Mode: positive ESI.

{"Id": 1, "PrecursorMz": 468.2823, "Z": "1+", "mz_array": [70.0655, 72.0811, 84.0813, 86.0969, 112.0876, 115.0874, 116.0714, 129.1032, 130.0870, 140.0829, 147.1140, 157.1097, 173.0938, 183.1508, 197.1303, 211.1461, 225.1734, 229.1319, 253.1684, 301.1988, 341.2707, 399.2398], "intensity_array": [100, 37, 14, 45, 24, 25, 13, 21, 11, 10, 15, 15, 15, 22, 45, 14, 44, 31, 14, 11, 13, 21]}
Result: By mass alone: 86.0969 C5H12N+, 84.0813 C5H10N+, 72.0811 C4H10N+, 70.0655 C4H8N+. tR 176 s.

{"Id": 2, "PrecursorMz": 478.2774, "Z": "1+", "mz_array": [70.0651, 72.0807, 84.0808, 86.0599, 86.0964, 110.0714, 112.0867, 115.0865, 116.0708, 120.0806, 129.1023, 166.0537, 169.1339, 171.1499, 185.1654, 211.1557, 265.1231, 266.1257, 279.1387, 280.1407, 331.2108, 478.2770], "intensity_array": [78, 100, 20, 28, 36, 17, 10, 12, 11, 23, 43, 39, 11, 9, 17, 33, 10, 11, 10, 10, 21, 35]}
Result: Ion formula probably C21H40N3O9+. This spectrum alone may not be enough to confirm it. tR 174 s.
Peak assignments: m/z 70.0651 C4H8N+; m/z 72.0807 C4H10N+; m/z 84.0808 C5H10N+; m/z 86.0599 C4H8NO+; m/z 86.0964 C5H12N+; m/z 110.0714 C5H8N3+; m/z 112.0867 C5H10N3+; m/z 115.0865 C5H11N2O+; m/z 116.0708 C5H10NO2+; m/z 120.0806 C8H10N+; m/z 129.1023 C6H13N2O+; m/z 169.1339 C9H17N2O+; m/z 171.1499 C9H19N2O+; m/z 185.1654 C10H21N2O+; m/z 331.2108 C17H31O6+; m/z 478.2770 C21H40N3O9+ (precursor)

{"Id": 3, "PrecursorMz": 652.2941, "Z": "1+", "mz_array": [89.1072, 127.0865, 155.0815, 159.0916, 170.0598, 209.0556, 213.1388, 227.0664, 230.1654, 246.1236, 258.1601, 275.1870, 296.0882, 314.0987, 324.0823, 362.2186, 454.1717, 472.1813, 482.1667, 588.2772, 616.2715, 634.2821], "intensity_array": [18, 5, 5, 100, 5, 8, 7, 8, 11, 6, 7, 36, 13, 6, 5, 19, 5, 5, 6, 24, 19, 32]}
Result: Ion formula probably C28H42N7O11+. This ion alone may not settle the call. tR 171 s.
Peak assignments: m/z 89.1072 C4H13N2+; m/z 127.0865 C6H11N2O+; m/z 155.0815 C7H11N2O2+; m/z 159.0916 C10H11N2+; m/z 170.0598 C11H8NO+; m/z 209.0556 C9H9N2O4+; m/z 213.1388 C14H17N2+; m/z 227.0664 C9H11N2O5+; m/z 230.1654 C14H20N3+; m/z 246.1236 C13H16N3O2+; m/z 258.1601 C15H20N3O+; m/z 275.1870 C15H23N4O+; m/z 324.0823 C13H14N3O7+; m/z 454.1717 C21H28NO10+; m/z 482.1667 C22H28NO11+; m/z 588.2772 C27H38N7O8+ (CH2O2 + H2O lost); m/z 616.2715 C28H38N7O9+ (2 H2O lost); m/z 634.2821 C28H40N7O10+ (H2O lost)

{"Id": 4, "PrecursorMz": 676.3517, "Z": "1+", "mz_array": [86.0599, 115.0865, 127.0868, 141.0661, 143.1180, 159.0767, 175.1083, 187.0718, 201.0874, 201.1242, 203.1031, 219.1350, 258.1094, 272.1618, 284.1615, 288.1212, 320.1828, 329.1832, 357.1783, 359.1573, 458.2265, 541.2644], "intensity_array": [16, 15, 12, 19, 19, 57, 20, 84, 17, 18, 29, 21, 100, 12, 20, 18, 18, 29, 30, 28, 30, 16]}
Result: By mass alone: 159.0767 C6H11N2O3+, 143.1180 C7H15N2O+, 141.0661 C6H9N2O2+, 127.0868 C6H11N2O+, 115.0865 C5H11N2O+, 86.0599 C4H8NO+. tR 174 s.

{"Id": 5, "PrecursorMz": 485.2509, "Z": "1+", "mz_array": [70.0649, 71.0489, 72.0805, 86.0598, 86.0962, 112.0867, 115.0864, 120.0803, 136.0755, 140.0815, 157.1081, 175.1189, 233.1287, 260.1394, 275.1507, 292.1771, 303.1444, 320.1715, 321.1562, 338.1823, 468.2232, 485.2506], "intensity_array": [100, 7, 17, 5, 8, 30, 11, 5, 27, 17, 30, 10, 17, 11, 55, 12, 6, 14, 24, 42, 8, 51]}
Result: Tentatively Arg-Tyr-Phe, NC(N)=NCCCC(N)C(=O)NC(Cc1ccc(O)cc1)C(=O)NC(Cc1ccccc1)C(=O)O or a related isomer (C24H32N6O5, [M+H]+). tR 175 s.
Candidates for C24H32N6O5 [M+H]+, with the chance of each: Arg-Tyr-Phe, NC(N)=NCCCC(N)C(=O)NC(Cc1ccc(O)cc1)C(=O)NC(Cc1ccccc1)C(=O)O (69%); something else (31%)
Peak assignments: m/z 70.0649 C4H8N+; m/z 71.0489 C4H7O+; m/z 72.0805 C4H10N+; m/z 86.0598 C4H8NO+; m/z 86.0962 C5H12N+; m/z 112.0867 C5H10N3+; m/z 115.0864 C5H11N2O+; m/z 120.0803 C8H10N+; m/z 136.0755 C8H10NO+; m/z 140.0815 C6H10N3O+; m/z 157.1081 C6H13N4O+; m/z 175.1189 C6H15N4O2+; m/z 233.1287 C13H17N2O2+; m/z 260.1394 C14H18N3O2+; m/z 275.1507 C14H19N4O2+; m/z 292.1771 C14H22N5O2+; m/z 303.1444 C15H19N4O3+; m/z 320.1715 C15H22N5O3+; m/z 321.1562 C15H21N4O4+; m/z 338.1823 C15H24N5O4+; m/z 468.2232 C24H30N5O5+ (NH3 lost); m/z 485.2506 C24H33N6O5+ (precursor)

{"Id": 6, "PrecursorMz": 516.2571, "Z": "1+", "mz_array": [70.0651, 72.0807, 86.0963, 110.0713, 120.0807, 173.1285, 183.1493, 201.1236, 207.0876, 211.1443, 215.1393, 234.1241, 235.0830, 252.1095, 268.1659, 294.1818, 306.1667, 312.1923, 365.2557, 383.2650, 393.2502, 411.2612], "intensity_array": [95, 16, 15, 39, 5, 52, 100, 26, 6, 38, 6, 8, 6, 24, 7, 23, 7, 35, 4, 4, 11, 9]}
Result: Ion C24H34N7O6+, likely [M+H]+ of C24H33N7O6; structure open. tR 166 s.
Candidates for C24H33N7O6 [M+H]+, with the chance of each: CC(C)CC(NC(=O)C1CCCN1C(=O)C(Cc1ccc(O)cc1)NC(=O)C=[N+]=[N-])C(=O)NCC(N)=O (20%); something else (80%)
Peak assignments: m/z 70.0651 C4H8N+; m/z 72.0807 C4H10N+; m/z 86.0963 C5H12N+; m/z 110.0713 C5H8N3+; m/z 120.0807 C8H10N+; m/z 173.1285 C8H17N2O2+; m/z 183.1493 C10H19N2O+; m/z 201.1236 C9H17N2O3+; m/z 207.0876 C9H11N4O2+; m/z 211.1443 C11H19N2O2+; m/z 215.1393 C10H19N2O3+; m/z 234.1241 C12H16N3O2+; m/z 235.0830 C10H11N4O3+; m/z 252.1095 C10H14N5O3+; m/z 268.1659 C13H22N3O3+; m/z 294.1818 C15H24N3O3+

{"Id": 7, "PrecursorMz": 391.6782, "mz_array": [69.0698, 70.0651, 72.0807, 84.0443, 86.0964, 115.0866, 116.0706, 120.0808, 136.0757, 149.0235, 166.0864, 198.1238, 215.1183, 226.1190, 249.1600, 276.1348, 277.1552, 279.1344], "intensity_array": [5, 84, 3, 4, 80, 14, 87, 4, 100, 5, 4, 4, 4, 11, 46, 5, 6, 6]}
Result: By mass alone: 136.0757 C8H10NO+, 116.0706 C5H10NO2+, 115.0866 C5H11N2O+, 86.0964 C5H12N+, 70.0651 C4H8N+. tR 178 s.

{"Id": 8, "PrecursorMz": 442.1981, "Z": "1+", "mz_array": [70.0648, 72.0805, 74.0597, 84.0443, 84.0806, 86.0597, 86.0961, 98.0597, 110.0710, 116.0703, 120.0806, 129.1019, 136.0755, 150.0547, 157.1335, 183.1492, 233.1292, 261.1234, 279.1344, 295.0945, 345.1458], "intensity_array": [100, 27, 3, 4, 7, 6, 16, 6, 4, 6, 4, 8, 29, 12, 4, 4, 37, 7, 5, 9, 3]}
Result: Ion C23H28N3O6+, likely [M+H]+ of C23H27N3O6; structure open. tR 173 s.
Candidates for C23H27N3O6 [M+H]+, with the chance of each: Pro-Tyr-Tyr, O=C(O)C(Cc1ccc(O)cc1)NC(=O)C(Cc1ccc(O)cc1)NC(=O)C1CCCN1 (18%); something else (82%)
Peak assignments: m/z 70.0648 C4H8N+; m/z 72.0805 C4H10N+; m/z 84.0443 C4H6NO+; m/z 84.0806 C5H10N+; m/z 86.0597 C4H8NO+; m/z 86.0961 C5H12N+; m/z 98.0597 C5H8NO+; m/z 110.0710 C5H8N3+; m/z 116.0703 C5H10NO2+; m/z 129.1019 C6H13N2O+; m/z 136.0755 C8H10NO+; m/z 150.0547 C8H8NO2+; m/z 157.1335 C8H17N2O+; m/z 233.1292 C13H17N2O2+; m/z 261.1234 C14H17N2O3+; m/z 279.1344 C14H19N2O4+

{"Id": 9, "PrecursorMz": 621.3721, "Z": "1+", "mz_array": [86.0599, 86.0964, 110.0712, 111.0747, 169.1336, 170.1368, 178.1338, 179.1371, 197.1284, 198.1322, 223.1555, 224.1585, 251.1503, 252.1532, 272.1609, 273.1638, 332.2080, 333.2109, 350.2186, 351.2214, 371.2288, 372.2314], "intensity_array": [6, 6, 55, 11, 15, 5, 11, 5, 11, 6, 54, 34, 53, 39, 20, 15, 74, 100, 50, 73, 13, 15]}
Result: By mass alone: 169.1336 C9H17N2O+, 110.0712 C5H8N3+, 86.0964 C5H12N+, 86.0599 C4H8NO+. tR 179 s.

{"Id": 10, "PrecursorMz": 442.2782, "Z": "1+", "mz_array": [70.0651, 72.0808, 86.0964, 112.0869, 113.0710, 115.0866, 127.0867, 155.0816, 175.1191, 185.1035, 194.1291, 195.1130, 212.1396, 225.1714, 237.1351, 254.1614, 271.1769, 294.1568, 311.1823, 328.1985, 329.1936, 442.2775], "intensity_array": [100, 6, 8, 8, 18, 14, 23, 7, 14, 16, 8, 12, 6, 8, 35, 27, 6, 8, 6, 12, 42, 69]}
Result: Ion formula probably C19H36N7O5+. tR 178 s.
Peak assignments: m/z 70.0651 C4H8N+; m/z 72.0808 C4H10N+; m/z 86.0964 C5H12N+; m/z 112.0869 C5H10N3+; m/z 113.0710 C5H9N2O+; m/z 115.0866 C5H11N2O+; m/z 127.0867 C6H11N2O+; m/z 155.0816 C7H11N2O2+; m/z 175.1191 C6H15N4O2+; m/z 185.1035 C7H13N4O2+; m/z 194.1291 C10H16N3O+; m/z 195.1130 C10H15N2O2+; m/z 212.1396 C10H18N3O2+; m/z 225.1714 C11H21N4O+; m/z 237.1351 C11H17N4O2+; m/z 254.1614 C11H20N5O2+; m/z 271.1769 C12H23N4O3+; m/z 294.1568 C13H20N5O3+; m/z 311.1823 C13H23N6O3+; m/z 328.1985 C14H26N5O4+; m/z 329.1936 C13H25N6O4+; m/z 442.2775 C19H36N7O5+ (precursor)

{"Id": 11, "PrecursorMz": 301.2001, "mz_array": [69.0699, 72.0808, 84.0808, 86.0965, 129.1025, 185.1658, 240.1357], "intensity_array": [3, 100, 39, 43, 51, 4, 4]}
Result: By mass alone: 129.1025 C6H13N2O+, 86.0965 C5H12N+, 84.0808 C5H10N+, 72.0808 C4H10N+. tR 180 s.

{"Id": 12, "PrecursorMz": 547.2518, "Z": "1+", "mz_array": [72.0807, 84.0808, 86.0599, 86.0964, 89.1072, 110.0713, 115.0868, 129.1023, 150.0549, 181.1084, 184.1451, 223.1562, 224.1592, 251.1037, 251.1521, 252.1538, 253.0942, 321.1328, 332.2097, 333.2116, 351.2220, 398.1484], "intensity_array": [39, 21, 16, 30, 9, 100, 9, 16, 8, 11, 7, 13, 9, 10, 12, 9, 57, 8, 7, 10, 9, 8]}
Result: Ion formula probably C25H35N6O8+. Class: Polypeptides. tR 178 s.
Peak assignments: m/z 72.0807 C4H10N+; m/z 84.0808 C5H10N+; m/z 86.0599 C4H8NO+; m/z 86.0964 C5H12N+; m/z 89.1072 C4H13N2+; m/z 110.0713 C5H8N3+; m/z 115.0868 C5H11N2O+; m/z 129.1023 C6H13N2O+; m/z 150.0549 C8H8NO2+; m/z 181.1084 C8H13N4O+; m/z 184.1451 C9H18N3O+; m/z 223.1562 C11H19N4O+; m/z 251.1521 C14H21NO3+•; m/z 253.0942 C10H13N4O4+; m/z 321.1328 C17H21O6+

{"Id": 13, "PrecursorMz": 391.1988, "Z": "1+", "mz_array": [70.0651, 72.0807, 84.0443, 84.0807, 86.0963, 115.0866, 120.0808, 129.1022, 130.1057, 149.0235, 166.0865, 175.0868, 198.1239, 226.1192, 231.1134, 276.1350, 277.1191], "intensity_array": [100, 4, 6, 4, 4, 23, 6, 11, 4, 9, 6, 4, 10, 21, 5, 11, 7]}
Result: [M+H]+ of C19H26N4O5; probably Pro-Gln-Phe, NC(=O)CCC(NC(=O)C1CCCN1)C(=O)NC(Cc1ccccc1)C(=O)O or a near isomer. tR 180 s.
Candidates for C19H26N4O5 [M+H]+, with the chance of each: Pro-Gln-Phe, NC(=O)CCC(NC(=O)C1CCCN1)C(=O)NC(Cc1ccccc1)C(=O)O (76%); something else (24%)
Peak assignments: m/z 70.0651 C4H8N+; m/z 72.0807 C4H10N+; m/z 84.0443 C4H6NO+; m/z 86.0963 C5H12N+; m/z 115.0866 C5H11N2O+; m/z 120.0808 C8H10N+; m/z 129.1022 C6H13N2O+; m/z 149.0235 C8H5O3+; m/z 166.0865 C9H12NO2+; m/z 198.1239 C9H16N3O2+; m/z 226.1192 C10H16N3O3+; m/z 231.1134 C13H15N2O2+; m/z 276.1350 C14H18N3O3+; m/z 277.1191 C14H17N2O4+

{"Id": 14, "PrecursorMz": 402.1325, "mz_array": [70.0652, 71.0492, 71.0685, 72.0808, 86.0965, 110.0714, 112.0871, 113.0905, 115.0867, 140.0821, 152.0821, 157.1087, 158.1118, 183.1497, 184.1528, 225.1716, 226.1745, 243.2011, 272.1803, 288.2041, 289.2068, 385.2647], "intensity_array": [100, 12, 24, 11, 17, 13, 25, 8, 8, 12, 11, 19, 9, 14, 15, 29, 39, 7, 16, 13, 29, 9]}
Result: By mass alone: 157.1087 C6H13N4O+, 152.0821 C7H10N3O+, 140.0821 C6H10N3O+, 115.0867 C5H11N2O+, 112.0871 C5H10N3+, 110.0714 C5H8N3+, 86.0965 C5H12N+, 72.0808 C4H10N+, 71.0492 C4H7O+, 70.0652 C4H8N+. tR 177 s.

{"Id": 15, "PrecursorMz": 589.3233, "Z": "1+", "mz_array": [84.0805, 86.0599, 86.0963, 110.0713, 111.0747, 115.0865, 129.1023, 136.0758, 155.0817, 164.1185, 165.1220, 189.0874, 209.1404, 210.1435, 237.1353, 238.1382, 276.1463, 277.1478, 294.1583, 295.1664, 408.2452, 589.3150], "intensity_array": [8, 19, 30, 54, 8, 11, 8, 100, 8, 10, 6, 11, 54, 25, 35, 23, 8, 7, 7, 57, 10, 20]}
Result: Ion formula probably C30H45N4O8+. This ion alone may not settle the call. tR 179 s.
Peak assignments: m/z 84.0805 C5H10N+; m/z 86.0599 C4H8NO+; m/z 86.0963 C5H12N+; m/z 110.0713 C5H8N3+; m/z 115.0865 C5H11N2O+; m/z 129.1023 C6H13N2O+; m/z 136.0758 C8H10NO+; m/z 155.0817 C7H11N2O2+; m/z 164.1185 C9H14N3+; m/z 189.0874 C7H13N2O4+; m/z 209.1404 C10H17N4O+; m/z 237.1353 C11H17N4O2+; m/z 295.1664 C15H23N2O4+; m/z 408.2452 C28H30N3+

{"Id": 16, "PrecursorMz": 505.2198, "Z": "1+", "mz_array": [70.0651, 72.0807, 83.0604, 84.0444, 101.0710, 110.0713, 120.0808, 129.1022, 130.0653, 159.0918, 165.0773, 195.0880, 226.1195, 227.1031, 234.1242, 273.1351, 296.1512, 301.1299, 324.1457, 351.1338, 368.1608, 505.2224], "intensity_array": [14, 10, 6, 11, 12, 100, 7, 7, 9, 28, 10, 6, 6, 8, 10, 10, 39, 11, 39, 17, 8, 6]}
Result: [M+H]+ of C26H28N6O5; probably NC(Cc1cnc[nH]1)C(=O)NC(Cc1c[nH]c2ccccc12)C(=O)NC(Cc1ccc(O)cc1)C(=O)O or a near isomer. tR 180 s.
Candidates for C26H28N6O5 [M+H]+, with the chance of each: NC(Cc1cnc[nH]1)C(=O)NC(Cc1c[nH]c2ccccc12)C(=O)NC(Cc1ccc(O)cc1)C(=O)O (71%); NC(Cc1c[nH]c2ccccc12)C(=O)NC(Cc1cnc[nH]1)C(=O)NC(Cc1ccc(O)cc1)C(=O)O (8%); NC(Cc1cnc[nH]1)C(=O)NC(Cc1ccc(O)cc1)C(=O)NC(Cc1c[nH]c2ccccc12)C(=O)O (3%); something else (18%)
Peak assignments: m/z 70.0651 C4H8N+; m/z 72.0807 C4H10N+; m/z 83.0604 C4H7N2+; m/z 84.0444 C4H6NO+; m/z 101.0710 C4H9N2O+; m/z 110.0713 C5H8N3+; m/z 120.0808 C8H10N+; m/z 129.1022 C6H13N2O+; m/z 130.0653 C9H8N+; m/z 159.0918 C10H11N2+; m/z 165.0773 C7H9N4O+; m/z 195.0880 C8H11N4O2+; m/z 226.1195 C10H16N3O3+; m/z 234.1242 C12H16N3O2+; m/z 273.1351 C14H17N4O2+; m/z 296.1512 C16H18N5O+; m/z 301.1299 C15H17N4O3+; m/z 324.1457 C17H18N5O2+; m/z 351.1338 C20H19N2O4+; m/z 368.1608 C20H22N3O4+; m/z 505.2224 C26H29N6O5+ (precursor)

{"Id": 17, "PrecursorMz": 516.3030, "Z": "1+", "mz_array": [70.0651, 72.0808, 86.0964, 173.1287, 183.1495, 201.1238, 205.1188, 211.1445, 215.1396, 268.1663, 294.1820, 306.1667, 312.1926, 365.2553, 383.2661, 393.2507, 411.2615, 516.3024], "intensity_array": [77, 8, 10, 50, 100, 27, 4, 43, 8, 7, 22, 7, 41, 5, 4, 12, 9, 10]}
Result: Ion C23H42N5O8+, likely [M+H]+ of C23H41N5O8; structure open. tR 169 s.
Peak assignments: m/z 70.0651 C4H8N+; m/z 72.0808 C4H10N+; m/z 86.0964 C5H12N+; m/z 173.1287 C8H17N2O2+; m/z 183.1495 C10H19N2O+; m/z 201.1238 C9H17N2O3+; m/z 211.1445 C11H19N2O2+; m/z 215.1396 C10H19N2O3+; m/z 268.1663 C13H22N3O3+; m/z 294.1820 C15H24N3O3+; m/z 306.1667 C12H24N3O6+; m/z 312.1926 C15H26N3O4+; m/z 365.2553 C19H33N4O3+; m/z 383.2661 C19H35N4O4+; m/z 393.2507 C20H33N4O4+; m/z 516.3024 C23H42N5O8+ (precursor)

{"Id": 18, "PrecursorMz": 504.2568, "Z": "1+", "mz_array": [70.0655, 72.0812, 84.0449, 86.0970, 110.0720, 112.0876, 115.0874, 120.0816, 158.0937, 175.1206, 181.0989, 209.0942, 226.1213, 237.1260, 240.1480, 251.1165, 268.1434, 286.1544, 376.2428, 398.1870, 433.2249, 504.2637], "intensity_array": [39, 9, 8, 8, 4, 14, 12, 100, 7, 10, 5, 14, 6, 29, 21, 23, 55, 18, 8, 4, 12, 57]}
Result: By mass alone: 86.0970 C5H12N+, 84.0449 C4H6NO+, 72.0812 C4H10N+, 70.0655 C4H8N+. tR 177 s.

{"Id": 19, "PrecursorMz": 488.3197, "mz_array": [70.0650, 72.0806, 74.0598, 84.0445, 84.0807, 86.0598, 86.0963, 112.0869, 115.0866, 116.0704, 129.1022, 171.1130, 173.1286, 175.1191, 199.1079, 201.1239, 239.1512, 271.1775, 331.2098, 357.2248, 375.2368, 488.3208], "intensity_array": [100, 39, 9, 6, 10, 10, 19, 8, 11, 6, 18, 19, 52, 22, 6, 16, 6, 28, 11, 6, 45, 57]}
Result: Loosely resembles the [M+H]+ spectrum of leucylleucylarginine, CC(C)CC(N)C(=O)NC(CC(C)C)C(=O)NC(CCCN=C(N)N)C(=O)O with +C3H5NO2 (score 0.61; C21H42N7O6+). By mass alone: 173.1286 C8H17N2O2+, 171.1130 C8H15N2O2+, 129.1022 C6H13N2O+, 116.0704 C5H10NO2+, 115.0866 C5H11N2O+, 112.0869 C5H10N3+, 86.0963 C5H12N+, 86.0598 C4H8NO+, 84.0807 C5H10N+, 84.0445 C4H6NO+, 74.0598 C3H8NO+, 72.0806 C4H10N+, 70.0650 C4H8N+. tR 171 s.

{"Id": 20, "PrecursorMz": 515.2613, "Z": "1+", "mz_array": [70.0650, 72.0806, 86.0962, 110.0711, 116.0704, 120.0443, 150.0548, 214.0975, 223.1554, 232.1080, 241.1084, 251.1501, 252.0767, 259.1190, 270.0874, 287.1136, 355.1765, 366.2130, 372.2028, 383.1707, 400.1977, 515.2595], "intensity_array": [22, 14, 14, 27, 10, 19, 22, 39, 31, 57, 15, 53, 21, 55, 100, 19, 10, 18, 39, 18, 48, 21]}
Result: By mass alone: 116.0704 C5H10NO2+, 110.0711 C5H8N3+, 86.0962 C5H12N+, 72.0806 C4H10N+, 70.0650 C4H8N+. tR 180 s.

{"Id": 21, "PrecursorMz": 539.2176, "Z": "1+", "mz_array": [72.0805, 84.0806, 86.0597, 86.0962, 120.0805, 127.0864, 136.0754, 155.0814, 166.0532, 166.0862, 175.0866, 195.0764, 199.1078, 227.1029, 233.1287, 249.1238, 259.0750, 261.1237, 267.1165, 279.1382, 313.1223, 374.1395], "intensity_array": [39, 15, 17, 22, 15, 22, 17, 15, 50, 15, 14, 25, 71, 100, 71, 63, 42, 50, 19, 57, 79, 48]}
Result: Ion formula probably C24H35N4O8S+. tR 180 s.
Candidates for C24H34N4O8S [M+H]+, with the chance of each: CS(=O)CCC(NC(=O)C(CCC(=O)O)NC(=O)C1CCCN1)C(=O)NC(Cc1ccccc1)C(=O)O (in silico) (11%); something else (89%)
Peak assignments: m/z 72.0805 C4H10N+; m/z 84.0806 C5H10N+; m/z 86.0597 C4H8NO+; m/z 86.0962 C5H12N+; m/z 120.0805 C8H10N+; m/z 127.0864 C6H11N2O+; m/z 136.0754 C8H10NO+; m/z 155.0814 C7H11N2O2+; m/z 166.0532 C5H12NO3S+; m/z 166.0862 C9H12NO2+; m/z 175.0866 C10H11N2O+; m/z 195.0764 C9H11N2O3+; m/z 199.1078 C9H15N2O3+; m/z 227.1029 C10H15N2O4+; m/z 233.1287 C13H17N2O2+; m/z 249.1238 C13H17N2O3+; m/z 261.1237 C14H17N2O3+

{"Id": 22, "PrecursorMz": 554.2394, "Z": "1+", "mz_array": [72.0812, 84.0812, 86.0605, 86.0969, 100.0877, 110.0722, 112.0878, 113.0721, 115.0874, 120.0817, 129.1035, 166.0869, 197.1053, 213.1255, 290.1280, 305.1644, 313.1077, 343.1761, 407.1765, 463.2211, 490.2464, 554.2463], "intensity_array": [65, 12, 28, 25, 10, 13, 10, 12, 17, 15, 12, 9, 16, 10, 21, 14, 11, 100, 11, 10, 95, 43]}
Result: By mass alone: 166.0869 C9H12NO2+, 86.0969 C5H12N+, 86.0605 C4H8NO+, 84.0812 C5H10N+, 72.0812 C4H10N+. tR 170 s.

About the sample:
Species: Burkholderia
Instrument: Orbitrap ID-X
Sample: extract: XAD resin; method: Orbitrap ID-X LC-MS/MS; genotype: empty vector control
Study: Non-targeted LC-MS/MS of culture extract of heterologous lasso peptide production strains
